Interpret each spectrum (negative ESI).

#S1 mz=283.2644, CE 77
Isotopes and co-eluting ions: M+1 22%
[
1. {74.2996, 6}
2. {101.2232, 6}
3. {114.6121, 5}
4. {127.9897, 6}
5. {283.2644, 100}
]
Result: Composition C18H35O2-; not identified further. This scan alone may not settle the call. Eluted at 3.1 min.

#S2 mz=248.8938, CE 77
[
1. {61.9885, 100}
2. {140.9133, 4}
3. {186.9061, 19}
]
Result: Reads as inorganic or metal-containing ion. Eluted at 3.2 min.

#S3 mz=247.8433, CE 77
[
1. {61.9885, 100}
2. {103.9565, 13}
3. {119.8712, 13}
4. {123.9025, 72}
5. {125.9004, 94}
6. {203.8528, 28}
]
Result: Reads as inorganic or metal-containing ion. Eluted at 3.1 min.

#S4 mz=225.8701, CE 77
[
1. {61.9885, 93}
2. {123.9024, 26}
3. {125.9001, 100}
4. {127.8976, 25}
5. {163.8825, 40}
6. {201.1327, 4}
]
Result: Reads as inorganic or metal-containing ion. The spectrum may be mixed. Eluted at 3.1 min.

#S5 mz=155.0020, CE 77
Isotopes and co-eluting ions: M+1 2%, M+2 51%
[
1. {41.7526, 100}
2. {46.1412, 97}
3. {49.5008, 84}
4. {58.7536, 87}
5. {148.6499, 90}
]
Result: Tentative composition C3H7O5S-. This scan alone may not settle the call. Some main peaks are unassigned, so the spectrum may be mixed. Eluted at 3.1 min.

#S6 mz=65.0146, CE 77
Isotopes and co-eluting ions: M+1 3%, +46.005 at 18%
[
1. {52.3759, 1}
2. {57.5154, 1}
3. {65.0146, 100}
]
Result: Tentative composition C3HN2-. This scan alone may not settle the call. Eluted at 3.2 min.

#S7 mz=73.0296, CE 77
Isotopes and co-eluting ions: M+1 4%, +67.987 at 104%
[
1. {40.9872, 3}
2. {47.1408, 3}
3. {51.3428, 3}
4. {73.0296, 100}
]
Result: Tentative composition C3H5O2-. This scan alone may not settle the call. Eluted at 3.2 min.

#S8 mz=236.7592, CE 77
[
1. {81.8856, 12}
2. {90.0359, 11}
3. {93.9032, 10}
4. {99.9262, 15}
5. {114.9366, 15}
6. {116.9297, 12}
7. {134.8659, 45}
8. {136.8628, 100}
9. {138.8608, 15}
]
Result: Reads as inorganic or metal-containing ion. Eluted at 3.2 min.

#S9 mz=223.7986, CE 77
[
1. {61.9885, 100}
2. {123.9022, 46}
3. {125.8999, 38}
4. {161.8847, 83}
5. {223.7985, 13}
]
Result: Reads as inorganic or metal-containing ion. The spectrum may be mixed. Eluted at 3.2 min.

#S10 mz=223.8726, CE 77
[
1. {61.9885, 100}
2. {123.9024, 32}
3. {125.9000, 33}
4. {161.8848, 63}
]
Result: Reads as inorganic or metal-containing ion. Eluted at 3.2 min.

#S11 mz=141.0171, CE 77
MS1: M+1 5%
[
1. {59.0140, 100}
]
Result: Tentative composition C4H6NaO4-. Another ion of the same compound would help confirm this. Eluted at 3.2 min.
Peak assignments: m/z 59.0140 C2H3O2-

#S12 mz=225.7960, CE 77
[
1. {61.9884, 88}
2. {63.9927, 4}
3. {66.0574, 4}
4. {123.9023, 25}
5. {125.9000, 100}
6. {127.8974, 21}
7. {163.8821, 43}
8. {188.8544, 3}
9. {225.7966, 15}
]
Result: Reads as inorganic or metal-containing ion. The spectrum may be mixed. Eluted at 3.2 min.

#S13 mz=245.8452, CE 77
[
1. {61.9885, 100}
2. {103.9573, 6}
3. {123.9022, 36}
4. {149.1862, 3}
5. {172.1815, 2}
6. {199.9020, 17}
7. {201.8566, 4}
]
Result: Reads as inorganic or metal-containing ion. The spectrum may be mixed. Eluted at 3.1 min.

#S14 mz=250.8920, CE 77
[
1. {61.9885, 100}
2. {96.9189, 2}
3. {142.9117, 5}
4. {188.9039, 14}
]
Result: Reads as inorganic or metal-containing ion. Eluted at 3.2 min.

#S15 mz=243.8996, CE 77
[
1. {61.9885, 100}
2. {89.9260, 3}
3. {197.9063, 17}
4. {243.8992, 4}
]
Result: Reads as inorganic or metal-containing ion. This scan alone may not settle the call. Eluted at 3.2 min.

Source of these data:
Mass spectrometer: Thermo Orbitrap Exploris 240
Sample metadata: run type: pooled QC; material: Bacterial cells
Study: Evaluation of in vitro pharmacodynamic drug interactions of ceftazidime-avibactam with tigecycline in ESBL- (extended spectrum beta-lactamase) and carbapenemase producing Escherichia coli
